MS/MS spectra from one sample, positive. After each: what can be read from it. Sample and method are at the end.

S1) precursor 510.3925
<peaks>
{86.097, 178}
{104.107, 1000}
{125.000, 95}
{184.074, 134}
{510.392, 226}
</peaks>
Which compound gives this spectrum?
Fragments: 184.074 C5H15NO4P+, 125.000 C2H6O4P+, 104.107 C5H14NO+, 86.097 C5H12N+. Likely the lipid LPC O-18:0 (C26H56NO6P, [M+H]+). (p = 0.77). Observed at 9.0 min.

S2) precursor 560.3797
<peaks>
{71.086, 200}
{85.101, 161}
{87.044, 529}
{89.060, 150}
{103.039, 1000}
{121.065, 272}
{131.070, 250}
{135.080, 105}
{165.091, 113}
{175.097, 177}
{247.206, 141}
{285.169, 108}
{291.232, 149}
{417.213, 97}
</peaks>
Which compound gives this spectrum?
Assigned ions: 121.065 C8H9O+, 103.039 C4H7O3+, 87.044 C4H7O2+. Tentatively CCCCCCCCCc1ccc(OCCOCCOCCOCCOCCOCCOCC(=O)O)cc1 or a related isomer (C29H50O9, [M+NH4]+). (p = 0.52). Observed at 8.5 min.
Possible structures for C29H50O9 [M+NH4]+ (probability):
  CCCCCCCCCc1ccc(OCCOCCOCCOCCOCCOCCOCC(=O)O)cc1, p=19%
  CCC(C)CCC(CC)c1ccc(OCCOCCOCCOCCOCCOCCOCC(=O)O)cc1, p=8%
  other, p=73%

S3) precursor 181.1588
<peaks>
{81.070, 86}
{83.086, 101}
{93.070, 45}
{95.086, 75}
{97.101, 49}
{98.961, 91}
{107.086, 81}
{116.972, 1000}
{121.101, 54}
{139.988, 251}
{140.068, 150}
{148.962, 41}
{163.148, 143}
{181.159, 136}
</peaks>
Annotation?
Precursor loses H2O to 163.148. Assigned ions: 163.148 C12H19+, 107.086 C8H11+, 83.086 C6H11+, 81.070 C6H9+. The ion is C12H21O+. Some main peaks are unassigned, so the spectrum may be mixed. Observed at 8.7 min.

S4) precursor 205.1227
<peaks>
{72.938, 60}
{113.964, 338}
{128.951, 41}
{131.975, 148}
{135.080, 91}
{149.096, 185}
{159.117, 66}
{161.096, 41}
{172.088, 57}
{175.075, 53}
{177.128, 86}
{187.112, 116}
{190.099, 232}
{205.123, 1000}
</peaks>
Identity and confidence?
Precursor loses H2O to 187.112, CO to 177.128, CH2O2 to 159.117. Likely formula C13H16O2 ([M+H]+, ion C13H17O2+). A better scan would help confirm this. (p = 0.90). Observed at 9.2 min.
Possible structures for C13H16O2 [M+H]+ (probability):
  2,5,7,8-tetramethyl-2H-chromen-6-ol, Cc1c(C)c2c(c(C)c1O)C=CC(C)O2, p=39%
  2,2,3,5,6-pentamethyl-1-benzofuran-4-one, CC1=C(C)C(=O)C2=C(C)C(C)(C)OC2=C1, p=3%
  other, p=58%

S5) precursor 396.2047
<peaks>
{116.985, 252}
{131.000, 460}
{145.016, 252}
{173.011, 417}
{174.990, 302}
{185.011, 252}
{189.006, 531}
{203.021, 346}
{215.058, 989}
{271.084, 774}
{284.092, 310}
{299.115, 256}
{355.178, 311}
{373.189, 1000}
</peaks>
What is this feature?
Likely metal adduct ion. (p = 0.60). Observed at 9.2 min.

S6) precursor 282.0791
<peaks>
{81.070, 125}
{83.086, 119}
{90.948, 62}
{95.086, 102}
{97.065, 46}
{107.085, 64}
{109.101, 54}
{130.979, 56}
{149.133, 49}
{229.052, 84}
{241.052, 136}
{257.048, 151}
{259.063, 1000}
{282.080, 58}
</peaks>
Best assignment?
Fragments with one fitting formula: 109.101 C8H13+, 107.085 C8H11+, 95.086 C7H11+, 83.086 C6H11+, 81.070 C6H9+. No formula scored well. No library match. Observed at 8.7 min.

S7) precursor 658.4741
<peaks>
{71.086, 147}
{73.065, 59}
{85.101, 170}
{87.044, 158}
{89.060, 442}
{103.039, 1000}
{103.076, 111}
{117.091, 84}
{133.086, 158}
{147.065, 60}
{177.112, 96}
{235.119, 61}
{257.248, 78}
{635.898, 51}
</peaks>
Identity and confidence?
Main product ions: 103.039 C4H7O3+, 89.060 C4H9O2+. Tentatively CCCCCCCCCCCCOCCOCCOCCOCCOCCOCCOCCOCCOCCOCC(=O)O or a related isomer (C32H64O12, [M+NH4]+). (p = 0.51). Observed at 8.8 min.
Possible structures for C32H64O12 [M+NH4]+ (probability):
  CCCCCCCCCCCCOCCOCCOCCOCCOCCOCCOCCOCCOCCOCC(=O)O, p=35%
  other, p=65%

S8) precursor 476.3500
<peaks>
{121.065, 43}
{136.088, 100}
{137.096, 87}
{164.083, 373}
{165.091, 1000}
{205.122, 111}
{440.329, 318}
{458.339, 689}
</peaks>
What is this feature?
Precursor loses H2O to 458.339, 2 H2O to 440.329. Fragments with one fitting formula: 165.091 C10H13O2+, 137.096 C9H13O+. Ranked ion formulas (unconfirmed): C27H46N3O4+ 0.62. Top candidate: [M+H]+ of C27H45N3O4. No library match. Observed at 8.8 min.

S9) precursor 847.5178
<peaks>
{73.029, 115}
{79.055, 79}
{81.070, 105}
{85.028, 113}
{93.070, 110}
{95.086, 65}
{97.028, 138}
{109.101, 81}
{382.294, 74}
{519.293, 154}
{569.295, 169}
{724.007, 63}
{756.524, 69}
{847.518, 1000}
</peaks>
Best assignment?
Likely formula C45H76O13 ([M+Na]+, ion C45H76NaO13+). A better scan would help confirm this. (p = 0.72). Observed at 8.6 min.

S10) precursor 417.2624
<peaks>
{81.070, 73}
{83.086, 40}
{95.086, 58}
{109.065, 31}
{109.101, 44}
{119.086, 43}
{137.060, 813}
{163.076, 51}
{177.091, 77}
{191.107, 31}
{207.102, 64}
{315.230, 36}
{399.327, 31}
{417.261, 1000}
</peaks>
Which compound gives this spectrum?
Fragments with one fitting formula: 137.060 C8H9O2+, 119.086 C9H11+, 109.101 C8H13+, 95.086 C7H11+, 81.070 C6H9+. Ranked ion formulas (unconfirmed): C23H38NaO5+ 0.08. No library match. Observed at 8.9 min.

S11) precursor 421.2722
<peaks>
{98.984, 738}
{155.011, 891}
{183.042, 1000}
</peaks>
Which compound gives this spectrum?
Main product ions: 183.042 C5H12O5P+, 155.011 C3H8O5P+. Tentative composition C21H42O6P+. (p = 0.58). Observed at 9.1 min.

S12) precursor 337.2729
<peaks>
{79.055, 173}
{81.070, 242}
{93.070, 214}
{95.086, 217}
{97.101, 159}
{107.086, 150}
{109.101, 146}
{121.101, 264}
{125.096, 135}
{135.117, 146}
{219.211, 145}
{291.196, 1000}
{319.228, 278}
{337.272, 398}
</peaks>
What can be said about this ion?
Tentative composition C21H37O3+. A better scan would help confirm this. (p = 0.70). Observed at 9.0 min.

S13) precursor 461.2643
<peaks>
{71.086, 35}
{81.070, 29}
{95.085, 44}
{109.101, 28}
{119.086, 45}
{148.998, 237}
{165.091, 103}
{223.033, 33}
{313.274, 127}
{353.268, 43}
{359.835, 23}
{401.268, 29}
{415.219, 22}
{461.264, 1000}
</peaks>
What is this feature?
Main product ions: 313.274 C19H37O3+, 165.091 C10H13O2+, 148.998 C2H7NaO4P+. Tentatively CCCCCCCCCCCCCCCC(=O)OCC(O)COP(=O)(O)OCC or a related isomer (C21H43O7P, [M+Na]+). Class: Glycerophospholipids. (p = 0.50). Observed at 9.1 min.
Possible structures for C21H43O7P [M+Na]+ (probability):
  CCCCCCCCCCCCCCCC(=O)OCC(O)COP(=O)(O)OCC, p=31%
  CCCCCCCCCCCCCCCC(=O)OCC(O)COP(=O)(OC)OC, p=23%
  other, p=46%

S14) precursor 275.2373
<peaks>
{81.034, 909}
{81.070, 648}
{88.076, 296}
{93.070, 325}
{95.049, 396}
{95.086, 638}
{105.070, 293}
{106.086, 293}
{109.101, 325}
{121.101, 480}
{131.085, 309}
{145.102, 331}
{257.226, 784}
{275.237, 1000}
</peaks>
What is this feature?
Precursor loses H2O to 257.226. Fragments with one fitting formula: 145.102 C11H13+, 131.085 C10H11+, 109.101 C8H13+, 95.086 C7H11+, 95.049 C6H7O+, 93.070 C7H9+, 81.070 C6H9+, 81.034 C5H5O+. No formula scored well. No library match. Observed at 8.9 min.

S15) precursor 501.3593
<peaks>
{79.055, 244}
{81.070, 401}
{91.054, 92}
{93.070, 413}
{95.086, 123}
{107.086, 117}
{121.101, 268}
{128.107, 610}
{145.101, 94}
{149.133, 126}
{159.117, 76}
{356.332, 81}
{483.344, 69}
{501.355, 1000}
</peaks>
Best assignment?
Tentative composition C31H49O5+. A better scan would help confirm this. (p = 0.84). Observed at 9.1 min.

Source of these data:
Listed for the study as a whole: Homo sapiens, Solanum lycopersicum
MS platform: Q Exactive
Study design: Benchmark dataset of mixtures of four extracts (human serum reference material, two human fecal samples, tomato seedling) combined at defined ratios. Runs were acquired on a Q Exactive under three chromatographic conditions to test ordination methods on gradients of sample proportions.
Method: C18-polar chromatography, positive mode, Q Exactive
Group: mixture percent fecal 1_fecal 2_tomato_serum: 50_0_50_0
Material: mixture of extracts
Extract: 70/30 methanol/water, SPE
Study: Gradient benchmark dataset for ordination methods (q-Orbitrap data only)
